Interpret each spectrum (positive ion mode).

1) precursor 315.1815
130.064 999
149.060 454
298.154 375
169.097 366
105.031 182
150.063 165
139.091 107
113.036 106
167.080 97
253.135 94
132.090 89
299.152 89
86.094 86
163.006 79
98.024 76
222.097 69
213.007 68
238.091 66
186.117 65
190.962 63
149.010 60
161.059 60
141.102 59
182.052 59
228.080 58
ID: Precursor loses NH3 to 298.154. C17H23N4O2+; most likely C17H22N4O2 as [M+H]+. No structure assigned. A better scan would help confirm this. Retention time: 0.7 min.

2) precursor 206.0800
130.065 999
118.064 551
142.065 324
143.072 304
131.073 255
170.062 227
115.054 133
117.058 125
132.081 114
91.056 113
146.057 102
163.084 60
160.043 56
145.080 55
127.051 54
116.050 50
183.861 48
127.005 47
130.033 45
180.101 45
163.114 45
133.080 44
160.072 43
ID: Fragments: 130.065 C9H8N+, 118.064 C8H8N+. Tentatively Indolelactic acid, O=C(O)C(O)Cc1c[nH]c2ccccc12 (C11H11NO3, [M+H]+). Likely class: Indoles and derivatives. Retention time: 2.9 min.
Candidates for C11H11NO3 [M+H]+, with the chance of each: Indolelactic acid, O=C(O)C(O)Cc1c[nH]c2ccccc12 (0.63) | 2-hydroxy-3-(1H-indol-6-yl)propanoic acid, O=C(O)C(O)Cc1ccc2cc[nH]c2c1 (0.10) | 2-hydroxy-3-(1H-indol-5-yl)propanoic acid, O=C(O)C(O)Cc1ccc2[nH]ccc2c1 (0.05) | not listed (0.22)

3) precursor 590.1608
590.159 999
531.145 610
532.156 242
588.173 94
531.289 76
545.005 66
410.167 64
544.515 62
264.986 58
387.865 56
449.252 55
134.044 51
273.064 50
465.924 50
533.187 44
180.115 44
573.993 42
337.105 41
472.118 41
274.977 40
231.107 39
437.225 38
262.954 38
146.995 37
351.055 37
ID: Ranked ion formulas (unconfirmed): C26H28N3O13+ (score 0.08, explains 56%). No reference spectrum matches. Retention time: 5.3 min.

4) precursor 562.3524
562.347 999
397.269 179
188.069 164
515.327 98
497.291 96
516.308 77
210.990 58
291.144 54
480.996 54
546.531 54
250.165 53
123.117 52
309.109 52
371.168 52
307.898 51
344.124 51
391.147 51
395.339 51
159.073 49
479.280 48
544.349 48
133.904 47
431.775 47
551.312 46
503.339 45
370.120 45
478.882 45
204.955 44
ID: Composition C33H49NNaO5+; not identified further. A better scan would help confirm this. Retention time: 6.3 min.

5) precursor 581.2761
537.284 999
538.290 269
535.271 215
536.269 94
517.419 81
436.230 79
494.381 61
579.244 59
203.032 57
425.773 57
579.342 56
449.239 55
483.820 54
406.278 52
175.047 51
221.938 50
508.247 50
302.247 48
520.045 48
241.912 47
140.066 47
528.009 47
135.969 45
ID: Precursor loses CO2 to 537.284, CH2O2 to 535.271. Formula: undetermined. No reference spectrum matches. Retention time: 7.5 min.

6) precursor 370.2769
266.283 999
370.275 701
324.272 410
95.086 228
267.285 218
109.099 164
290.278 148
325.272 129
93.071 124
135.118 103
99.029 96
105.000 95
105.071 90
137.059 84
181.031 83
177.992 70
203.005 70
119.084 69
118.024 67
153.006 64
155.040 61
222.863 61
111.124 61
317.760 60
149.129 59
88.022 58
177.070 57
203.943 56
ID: Precursor loses CH2O2 to 324.272. Ion formula probably C21H40NO2S+. Retention time: 7.6 min.

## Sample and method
Species: Mus musculus
MS platform: impact
This injection: extract: methanol-water (1:1); health: colorectal cancer; method: C18 RP-UHPLC, Bruker Maxis Impact, positive ESI; material: caecum tissue
Data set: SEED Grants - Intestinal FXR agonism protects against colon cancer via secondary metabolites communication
